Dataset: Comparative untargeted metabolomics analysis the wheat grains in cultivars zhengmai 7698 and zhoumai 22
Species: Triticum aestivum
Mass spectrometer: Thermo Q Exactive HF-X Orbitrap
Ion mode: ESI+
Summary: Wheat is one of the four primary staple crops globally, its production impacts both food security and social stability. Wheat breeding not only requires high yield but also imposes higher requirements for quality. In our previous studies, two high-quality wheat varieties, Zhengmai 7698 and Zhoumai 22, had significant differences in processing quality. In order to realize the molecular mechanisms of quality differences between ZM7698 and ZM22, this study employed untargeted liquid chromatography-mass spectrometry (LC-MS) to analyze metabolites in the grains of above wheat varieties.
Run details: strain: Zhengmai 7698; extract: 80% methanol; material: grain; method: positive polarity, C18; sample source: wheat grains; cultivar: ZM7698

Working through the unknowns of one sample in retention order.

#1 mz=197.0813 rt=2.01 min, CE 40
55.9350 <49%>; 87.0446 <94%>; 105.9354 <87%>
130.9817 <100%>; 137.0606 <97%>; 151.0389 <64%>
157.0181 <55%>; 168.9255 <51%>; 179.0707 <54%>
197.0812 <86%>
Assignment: Ion formula probably C10H13O4+. The spectrum may be mixed.

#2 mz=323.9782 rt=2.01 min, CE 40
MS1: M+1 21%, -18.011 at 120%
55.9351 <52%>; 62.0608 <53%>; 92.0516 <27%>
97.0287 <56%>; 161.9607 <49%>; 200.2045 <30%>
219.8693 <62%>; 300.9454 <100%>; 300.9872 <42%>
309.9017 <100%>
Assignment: Likely inorganic or metal-containing ion. Estimated probability 0.65.

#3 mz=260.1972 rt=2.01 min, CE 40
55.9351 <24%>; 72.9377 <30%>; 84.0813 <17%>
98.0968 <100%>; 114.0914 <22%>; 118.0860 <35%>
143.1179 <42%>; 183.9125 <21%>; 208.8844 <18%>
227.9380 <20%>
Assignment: Candidate ion formulas, none certain: C12H26N3O3+ (38% of fragment height). By mass alone: 118.0860 C5H12NO2+, 98.0968 C6H12N+, 84.0813 C5H10N+. The spectrum may be mixed.

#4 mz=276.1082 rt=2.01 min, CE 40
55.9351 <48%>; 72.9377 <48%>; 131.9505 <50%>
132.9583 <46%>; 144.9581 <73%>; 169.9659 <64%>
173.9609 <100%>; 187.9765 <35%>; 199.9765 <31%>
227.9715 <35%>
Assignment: No confident match or formula. The spectrum may be mixed.

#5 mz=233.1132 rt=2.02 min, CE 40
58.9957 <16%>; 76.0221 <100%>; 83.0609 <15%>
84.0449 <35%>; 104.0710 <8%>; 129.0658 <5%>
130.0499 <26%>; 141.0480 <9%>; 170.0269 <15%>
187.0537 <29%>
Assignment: Ion formula probably C9H17N2O5+. The call may need more than this one scan. The spectrum may be mixed.

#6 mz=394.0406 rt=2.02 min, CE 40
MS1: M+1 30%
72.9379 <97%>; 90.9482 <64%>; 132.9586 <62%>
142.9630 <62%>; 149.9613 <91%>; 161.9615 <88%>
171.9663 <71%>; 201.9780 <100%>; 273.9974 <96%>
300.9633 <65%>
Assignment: Likely inorganic or metal-containing ion. Estimated probability 0.80.

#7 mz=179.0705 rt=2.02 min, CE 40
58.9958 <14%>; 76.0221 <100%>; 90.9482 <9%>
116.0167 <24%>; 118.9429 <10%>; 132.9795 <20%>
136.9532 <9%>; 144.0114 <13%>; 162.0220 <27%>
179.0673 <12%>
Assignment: Ion formula probably C10H11O3+. This ion alone may not settle the call. Much of the strong signal is not assigned to this ion. The spectrum may be mixed.

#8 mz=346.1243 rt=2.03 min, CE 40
56.0502 <75%> C3H6N+; 113.0349 <15%> C4H5N2O2+; 166.0494 <32%> C8H8NO3+
184.0602 <31%> C8H10NO4+; 197.0554 <32%> C8H9N2O4+; 199.0381 <12%>
214.0822 <100%> C8H12N3O4+; 216.1596 <68%>; 229.1552 <29%>
300.9558 <14%>
Assignment: Tentatively 3-(3-amino-3-carboxypropyl)uridine, NC(CCn1c(=O)ccn(C2OC(CO)C(O)C2O)c1=O)C(=O)O (C13H19N3O8, [M+H]+). Likely class: Pyrimidine nucleosides. Estimated probability 0.69. The spectrum may be mixed.
Chance of each structure for C13H19N3O8 [M+H]+: 3-(3-amino-3-carboxypropyl)uridine, NC(CCn1c(=O)ccn(C2OC(CO)C(O)C2O)c1=O)C(=O)O 69%; NCCC(C(=O)O)n1c(=O)ccn(C2OC(CO)C(O)C2O)c1=O 3%; other 28%

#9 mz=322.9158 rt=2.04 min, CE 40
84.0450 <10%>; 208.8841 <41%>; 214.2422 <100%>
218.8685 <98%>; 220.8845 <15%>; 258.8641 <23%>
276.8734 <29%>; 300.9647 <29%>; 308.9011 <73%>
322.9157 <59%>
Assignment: Likely inorganic or metal-containing ion. Estimated probability 0.80.

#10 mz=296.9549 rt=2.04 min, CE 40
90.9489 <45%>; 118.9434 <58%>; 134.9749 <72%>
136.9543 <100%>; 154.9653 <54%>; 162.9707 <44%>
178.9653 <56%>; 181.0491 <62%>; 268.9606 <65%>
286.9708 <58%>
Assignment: Likely inorganic or metal-containing ion. Estimated probability 0.80.

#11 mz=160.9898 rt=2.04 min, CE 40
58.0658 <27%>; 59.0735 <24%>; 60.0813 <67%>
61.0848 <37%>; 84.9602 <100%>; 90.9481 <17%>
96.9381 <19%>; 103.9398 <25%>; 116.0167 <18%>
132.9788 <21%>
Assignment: Unknown. The spectrum may be mixed.

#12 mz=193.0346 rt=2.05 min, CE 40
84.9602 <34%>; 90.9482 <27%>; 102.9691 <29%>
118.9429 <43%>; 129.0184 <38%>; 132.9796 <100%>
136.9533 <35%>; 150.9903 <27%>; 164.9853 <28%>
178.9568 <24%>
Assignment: Ion formula C6H9O7+; adduct and structure open. Much of the strong signal is not assigned to this ion. The spectrum may be mixed.

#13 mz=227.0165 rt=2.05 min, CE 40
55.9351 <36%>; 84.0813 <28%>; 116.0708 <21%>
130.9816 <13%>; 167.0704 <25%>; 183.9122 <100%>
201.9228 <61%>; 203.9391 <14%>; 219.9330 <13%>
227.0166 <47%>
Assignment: No confident match or formula. The spectrum may be mixed.

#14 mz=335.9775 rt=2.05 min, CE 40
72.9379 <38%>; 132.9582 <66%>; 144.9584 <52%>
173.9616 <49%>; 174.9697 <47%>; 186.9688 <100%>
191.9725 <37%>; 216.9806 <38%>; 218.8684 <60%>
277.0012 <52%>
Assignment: Likely inorganic or metal-containing ion. Estimated probability 0.80.

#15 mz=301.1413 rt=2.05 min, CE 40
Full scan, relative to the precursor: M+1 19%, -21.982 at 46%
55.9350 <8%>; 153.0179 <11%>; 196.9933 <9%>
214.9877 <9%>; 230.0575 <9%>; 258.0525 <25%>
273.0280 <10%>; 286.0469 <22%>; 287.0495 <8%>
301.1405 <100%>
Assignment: Ion formula probably C16H22NaO4+. This ion alone may not settle the call.

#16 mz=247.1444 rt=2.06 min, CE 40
70.0658 <11%> C4H8N+; 72.0814 <37%> C4H10N+; 72.9379 <9%>
84.0814 <11%> C5H10N+; 85.0290 <11%> C4H5O2+; 86.0971 <16%> C5H12N+
100.0761 <52%> C5H10NO+; 118.0864 <10%> C5H12NO2+; 148.0609 <11%>
247.1437 <100%> precursor
Assignment: Ion formula probably C14H19N2O2+. Possibly formed in the source. Estimated probability 0.67. The spectrum may be mixed.

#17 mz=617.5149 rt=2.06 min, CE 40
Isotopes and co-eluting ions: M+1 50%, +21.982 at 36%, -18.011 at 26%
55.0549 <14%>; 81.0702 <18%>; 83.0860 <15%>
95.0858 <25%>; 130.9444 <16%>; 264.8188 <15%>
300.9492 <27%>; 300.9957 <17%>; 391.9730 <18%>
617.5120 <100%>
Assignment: Ion formula probably C39H69O5+.

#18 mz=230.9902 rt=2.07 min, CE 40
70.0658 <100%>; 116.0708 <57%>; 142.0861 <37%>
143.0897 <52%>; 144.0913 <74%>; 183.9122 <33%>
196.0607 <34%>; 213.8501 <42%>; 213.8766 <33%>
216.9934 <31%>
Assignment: Unknown. The spectrum may be mixed.

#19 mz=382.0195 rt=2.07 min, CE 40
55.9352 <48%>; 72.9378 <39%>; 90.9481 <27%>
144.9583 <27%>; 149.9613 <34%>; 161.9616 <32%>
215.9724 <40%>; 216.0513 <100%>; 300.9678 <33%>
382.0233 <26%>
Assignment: Likely inorganic or metal-containing ion. Estimated probability 0.80. The spectrum may be mixed.

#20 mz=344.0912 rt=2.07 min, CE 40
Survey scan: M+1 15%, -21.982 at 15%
153.0660 <8%> C7H9N2O2+; 165.0664 <5%> C8H9N2O2+; 197.0379 <17%> C8H9N2O2S+
214.1931 <12%>; 225.0694 <9%> C10H13N2O2S+; 241.0639 <10%> C10H13N2O3S+
269.0589 <11%> C11H13N2O4S+ loss of C2H5NO2; 280.0753 <8%> C12H14N3O3S+ loss of CH2O2 + H2O; 326.0807 <22%> C13H16N3O5S+ loss of H2O
344.0910 <100%> precursor
Assignment: Ion formula probably C13H18N3O6S+. Estimated probability 0.72.

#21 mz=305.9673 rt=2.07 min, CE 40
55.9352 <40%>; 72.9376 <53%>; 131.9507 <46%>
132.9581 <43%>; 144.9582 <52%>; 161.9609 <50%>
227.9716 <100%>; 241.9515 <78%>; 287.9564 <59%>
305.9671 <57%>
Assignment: Likely inorganic or metal-containing ion. Estimated probability 0.80. The spectrum may be mixed.

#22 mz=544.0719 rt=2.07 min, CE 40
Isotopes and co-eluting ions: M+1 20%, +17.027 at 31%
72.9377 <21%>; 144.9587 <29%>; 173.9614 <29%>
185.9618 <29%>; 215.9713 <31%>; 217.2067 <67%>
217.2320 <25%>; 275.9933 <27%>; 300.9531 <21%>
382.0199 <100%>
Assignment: Likely inorganic or metal-containing ion. Estimated probability 0.65.

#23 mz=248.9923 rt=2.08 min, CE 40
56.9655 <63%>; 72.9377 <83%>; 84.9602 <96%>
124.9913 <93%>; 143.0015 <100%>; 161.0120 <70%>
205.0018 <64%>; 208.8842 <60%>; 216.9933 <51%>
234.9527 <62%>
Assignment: Losses from the precursor: CO2 to 205.0018. The spectrum may be mixed.

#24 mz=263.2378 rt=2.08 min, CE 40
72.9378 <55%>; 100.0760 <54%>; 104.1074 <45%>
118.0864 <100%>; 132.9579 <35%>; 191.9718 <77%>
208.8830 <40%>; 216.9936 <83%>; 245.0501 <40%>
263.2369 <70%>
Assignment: Unassigned. The spectrum may be mixed.

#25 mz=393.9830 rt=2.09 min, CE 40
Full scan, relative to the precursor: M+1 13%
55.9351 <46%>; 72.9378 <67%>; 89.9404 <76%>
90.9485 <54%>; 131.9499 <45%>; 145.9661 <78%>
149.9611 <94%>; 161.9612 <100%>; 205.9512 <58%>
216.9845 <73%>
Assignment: Likely inorganic or metal-containing ion. Estimated probability 0.80.

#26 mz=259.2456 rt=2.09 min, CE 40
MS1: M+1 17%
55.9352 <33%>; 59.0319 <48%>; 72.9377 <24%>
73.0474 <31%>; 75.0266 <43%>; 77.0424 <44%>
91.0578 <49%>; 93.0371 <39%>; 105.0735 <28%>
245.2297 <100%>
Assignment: Not annotated.

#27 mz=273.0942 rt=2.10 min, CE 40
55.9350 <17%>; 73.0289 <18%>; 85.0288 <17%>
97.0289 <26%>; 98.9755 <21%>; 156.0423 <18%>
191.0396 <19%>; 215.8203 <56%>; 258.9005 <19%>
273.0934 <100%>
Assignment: By mass alone: 97.0289 C5H5O2+, 85.0288 C4H5O2+, 73.0289 C3H5O2+. The spectrum may be mixed.

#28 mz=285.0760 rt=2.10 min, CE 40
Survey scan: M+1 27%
55.9352 <3%>; 87.0444 <3%> C4H7O2+; 153.0185 <3%> C7H5O4+
153.0400 <6%>; 220.9142 <4%>; 242.0578 <25%> C14H10O4+•
252.9742 <3%>; 266.9715 <4%>; 270.0522 <12%> C15H10O5+•
285.0756 <100%> precursor
Assignment: [M+H]+ of C16H12O5; a weak lead is Acacetin, COc1ccc(-c2cc(=O)c3c(O)cc(O)cc3o2)cc1 or something close to it. Estimated probability 0.60.
Chance of each structure: Acacetin, COc1ccc(-c2cc(=O)c3c(O)cc(O)cc3o2)cc1 as [M+H]+ 29%; 2-(3-hydroxy-4-methoxyphenyl)chromenylium-5,7-diol, COc1ccc(-c2ccc3c(O)cc(O)cc3[o+]2)cc1O as [M]+ 15%; Genkwanin, COc1cc(O)c2c(=O)cc(-c3ccc(O)cc3)oc2c1 as [M+H]+ 10%; other 46%

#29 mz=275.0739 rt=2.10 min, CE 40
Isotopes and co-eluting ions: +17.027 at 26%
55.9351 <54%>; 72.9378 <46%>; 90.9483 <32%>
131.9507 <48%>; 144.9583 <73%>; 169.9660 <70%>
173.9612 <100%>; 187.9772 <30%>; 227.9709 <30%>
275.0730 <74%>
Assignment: No annotation.

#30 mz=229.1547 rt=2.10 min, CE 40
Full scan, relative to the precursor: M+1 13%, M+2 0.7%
58.0658 <3%> C3H8N+; 60.0815 <4%> C3H10N+ protonated trimethylamine; 70.0658 <17%> C4H8N+ pyrrolinium (proline/pyrrolidine immonium)
114.0551 <3%> C5H8NO2+; 114.0915 <1%> C6H12NO+; 124.0758 <2%> C7H10NO+
142.0862 <24%> C7H12NO2+ loss of C4H9NO; 170.0813 <1%> C8H12NO3+ loss of C3H9N; 215.0310 <1%>
229.1544 <100%> precursor
Assignment: Likely Tmap, CC(C(=O)N1CCCC1C(=O)[O-])[N+](C)(C)C (C11H21N2O3, [M]+). Estimated probability 0.70.
Chance of each structure for C11H20N2O3 [M]+: Tmap, CC(C(=O)N1CCCC1C(=O)[O-])[N+](C)(C)C 70%; other 30%

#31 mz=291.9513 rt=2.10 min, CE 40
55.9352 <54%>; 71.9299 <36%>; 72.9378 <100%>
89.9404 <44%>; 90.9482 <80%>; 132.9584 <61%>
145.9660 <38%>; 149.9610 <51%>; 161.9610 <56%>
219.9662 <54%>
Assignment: Likely inorganic or metal-containing ion. Estimated probability 0.80.

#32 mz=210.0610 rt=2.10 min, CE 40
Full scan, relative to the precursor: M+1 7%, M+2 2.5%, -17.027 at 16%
55.9352 <20%>; 105.9352 <27%>; 129.0184 <100%> C5H5O4+ loss of CH7NO3
139.0027 <39%>; 147.0289 <44%> C5H7O5+ loss of CH5NO2; 149.9611 <45%>
157.0134 <43%> C6H5O5+ loss of 2 H2O + NH3; 166.0475 <21%>; 167.9713 <20%>
175.0239 <39%> C6H7O6+ loss of H2O + NH3
Assignment: [M+NH4]+ of C6H8O7; a weak lead is Citric acid, O=C(O)CC(O)(CC(=O)O)C(=O)O or something close to it. Estimated probability 0.63.
Chance of each structure for C6H8O7 [M+NH4]+: Citric acid, O=C(O)CC(O)(CC(=O)O)C(=O)O 26%; other 74%

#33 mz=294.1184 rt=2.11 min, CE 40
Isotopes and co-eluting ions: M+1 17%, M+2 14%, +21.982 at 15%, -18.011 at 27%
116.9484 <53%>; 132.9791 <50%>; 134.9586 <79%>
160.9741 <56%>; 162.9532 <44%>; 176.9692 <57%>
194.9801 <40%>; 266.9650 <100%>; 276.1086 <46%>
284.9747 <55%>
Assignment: Likely calcium adduct ion: CaC6H23N4O5Na+. Estimated probability 0.54.

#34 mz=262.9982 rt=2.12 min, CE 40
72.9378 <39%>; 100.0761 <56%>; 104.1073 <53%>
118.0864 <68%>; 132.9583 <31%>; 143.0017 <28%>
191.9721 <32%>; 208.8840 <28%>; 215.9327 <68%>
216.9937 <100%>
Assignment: Likely iron adduct ion: FeC9H9N3O3+. Estimated probability 0.86. The spectrum may be mixed.
